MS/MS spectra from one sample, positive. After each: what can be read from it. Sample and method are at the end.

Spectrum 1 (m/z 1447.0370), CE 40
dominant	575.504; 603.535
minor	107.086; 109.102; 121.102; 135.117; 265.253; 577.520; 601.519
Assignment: Ion formula C79H150NO17P2+; adduct and structure open. Some main peaks are unassigned, so the spectrum may be mixed. RT = 605 s

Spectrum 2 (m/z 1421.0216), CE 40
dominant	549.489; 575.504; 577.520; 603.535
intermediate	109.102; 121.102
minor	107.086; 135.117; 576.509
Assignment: Ion formula C77H148NO17P2+; adduct and structure open. Some main peaks are unassigned, so the spectrum may be mixed. RT = 603 s

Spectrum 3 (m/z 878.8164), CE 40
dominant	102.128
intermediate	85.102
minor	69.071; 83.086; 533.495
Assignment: Tentative composition C55H108NO6+. Confidence 0.76. RT = 602 s.
Peak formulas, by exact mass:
- m/z 69.071 C5H9+
- m/z 83.086 C6H11+
- m/z 85.102 C6H13+
- m/z 533.495 C35H65O3+

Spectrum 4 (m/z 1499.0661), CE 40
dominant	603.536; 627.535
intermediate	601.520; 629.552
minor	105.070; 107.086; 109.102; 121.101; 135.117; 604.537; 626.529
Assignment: Ion formula C83H154NO17P2+; adduct and structure open. Some main peaks are unassigned, so the spectrum may be mixed. RT = 604 s

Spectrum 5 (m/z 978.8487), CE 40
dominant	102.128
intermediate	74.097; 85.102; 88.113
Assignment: Tentative composition C63H112NO6+. Confidence 0.64. RT = 598 s.
Peak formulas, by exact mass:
- m/z 85.102 C6H13+

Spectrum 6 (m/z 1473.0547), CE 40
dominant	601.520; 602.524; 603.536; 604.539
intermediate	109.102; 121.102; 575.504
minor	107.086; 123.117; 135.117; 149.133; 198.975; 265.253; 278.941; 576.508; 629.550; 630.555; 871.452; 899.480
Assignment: Ion formula C81H152NO17P2+; adduct and structure open. Some main peaks are unassigned, so the spectrum may be mixed. RT = 599 s

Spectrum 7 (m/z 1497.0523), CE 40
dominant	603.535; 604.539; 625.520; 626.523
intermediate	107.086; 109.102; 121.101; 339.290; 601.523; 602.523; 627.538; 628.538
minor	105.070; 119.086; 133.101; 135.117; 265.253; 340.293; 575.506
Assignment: Ion formula C83H152NO17P2+; adduct and structure open. Some main peaks are unassigned, so the spectrum may be mixed. RT = 599 s

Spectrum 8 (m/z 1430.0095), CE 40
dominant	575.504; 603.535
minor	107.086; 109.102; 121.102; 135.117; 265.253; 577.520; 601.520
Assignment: Ion formula C79H147O17P2+; adduct and structure open. Some main peaks are unassigned, so the spectrum may be mixed. RT = 604 s

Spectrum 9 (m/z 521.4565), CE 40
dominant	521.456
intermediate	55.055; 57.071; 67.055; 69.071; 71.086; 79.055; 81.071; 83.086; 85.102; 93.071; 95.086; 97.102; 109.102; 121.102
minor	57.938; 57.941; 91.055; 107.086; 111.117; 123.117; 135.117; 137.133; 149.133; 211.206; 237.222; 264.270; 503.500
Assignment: By mass alone: 137.133 C10H17+, 135.117 C10H15+, 123.117 C9H15+, 121.102 C9H13+, 111.117 C8H15+, 109.102 C8H13+, 107.086 C8H11+, 97.102 C7H13+, 95.086 C7H11+, 93.071 C7H9+, 91.055 C7H7+, 85.102 C6H13+, 83.086 C6H11+, 81.071 C6H9+, 79.055 C6H7+, 71.086 C5H11+, 69.071 C5H9+, 67.055 C5H7+. No formula scored well. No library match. RT = 604 s

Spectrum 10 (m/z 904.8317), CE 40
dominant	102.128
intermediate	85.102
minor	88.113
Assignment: Tentative composition C57H110NO6+. Confidence 0.86. RT = 603 s.
Peak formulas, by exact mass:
- m/z 85.102 C6H13+

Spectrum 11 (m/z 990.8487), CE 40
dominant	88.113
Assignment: Tentative composition C64H112NO6+. Confidence 0.83. RT = 600 s

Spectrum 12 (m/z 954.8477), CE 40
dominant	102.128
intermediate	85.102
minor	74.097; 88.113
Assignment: Tentative composition C61H112NO6+. Confidence 0.77. RT = 603 s.
Peak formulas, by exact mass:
- m/z 85.102 C6H13+

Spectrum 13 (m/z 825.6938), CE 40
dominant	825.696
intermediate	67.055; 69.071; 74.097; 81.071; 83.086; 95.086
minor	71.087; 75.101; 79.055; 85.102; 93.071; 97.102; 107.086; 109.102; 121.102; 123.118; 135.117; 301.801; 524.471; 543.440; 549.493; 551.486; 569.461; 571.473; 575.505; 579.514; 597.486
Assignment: Ion formula C51H94NaO6+; adduct and structure open. Class: Glycerolipids. Confidence 0.93. RT = 604 s.
Peak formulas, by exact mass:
- m/z 67.055 C5H7+
- m/z 69.071 C5H9+
- m/z 71.087 C5H11+
- m/z 79.055 C6H7+
- m/z 81.071 C6H9+
- m/z 83.086 C6H11+
- m/z 85.102 C6H13+
- m/z 93.071 C7H9+
- m/z 95.086 C7H11+
- m/z 97.102 C7H13+
- m/z 107.086 C8H11+
- m/z 109.102 C8H13+
- m/z 121.102 C9H13+
- m/z 123.118 C9H15+
- m/z 135.117 C10H15+
- m/z 549.493 C35H65O4+
- m/z 571.473 C35H64NaO4+
- m/z 575.505 C35H68NaO4+
- m/z 579.514 C38H68NaO2+
- m/z 825.696 C51H94NaO6+ (precursor)

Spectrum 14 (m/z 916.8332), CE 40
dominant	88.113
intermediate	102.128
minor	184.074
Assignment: Tentative composition C58H110NO6+. Confidence 0.83. RT = 603 s

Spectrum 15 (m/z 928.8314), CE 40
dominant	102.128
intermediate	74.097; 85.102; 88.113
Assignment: Tentative composition C59H110NO6+. This scan alone may not settle the call. Confidence 0.86. RT = 602 s.
Peak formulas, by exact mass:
- m/z 85.102 C6H13+

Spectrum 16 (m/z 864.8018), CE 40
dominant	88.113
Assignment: Tentative composition C54H106NO6+. Confidence 0.88. RT = 602 s.
Peak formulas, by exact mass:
- m/z 88.113 C5H14N+

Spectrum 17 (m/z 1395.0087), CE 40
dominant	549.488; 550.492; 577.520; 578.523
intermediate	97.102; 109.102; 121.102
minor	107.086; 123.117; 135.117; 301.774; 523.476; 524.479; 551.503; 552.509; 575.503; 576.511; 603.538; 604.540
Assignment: Tentative composition C75H146NO17P2+. Some main peaks are unassigned, so the spectrum may be mixed. RT = 599 s

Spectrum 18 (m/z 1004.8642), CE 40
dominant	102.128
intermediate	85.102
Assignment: Tentative composition C65H114NO6+. Class: Glycerolipids. Confidence 0.80. RT = 599 s.
Peak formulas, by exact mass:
- m/z 85.102 C6H13+

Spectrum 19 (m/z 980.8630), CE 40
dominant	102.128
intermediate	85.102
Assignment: Tentative composition C63H114NO6+. Confidence 0.81. RT = 602 s.
Peak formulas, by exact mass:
- m/z 85.102 C6H13+

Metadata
Organism: Homo sapiens
Mass spectrometer: Thermo Q Exactive HF hybrid Orbitrap
Run details: material: A549 cells; time: 4 days; treatment: mock infection (DMEM only); strain: A549
Study: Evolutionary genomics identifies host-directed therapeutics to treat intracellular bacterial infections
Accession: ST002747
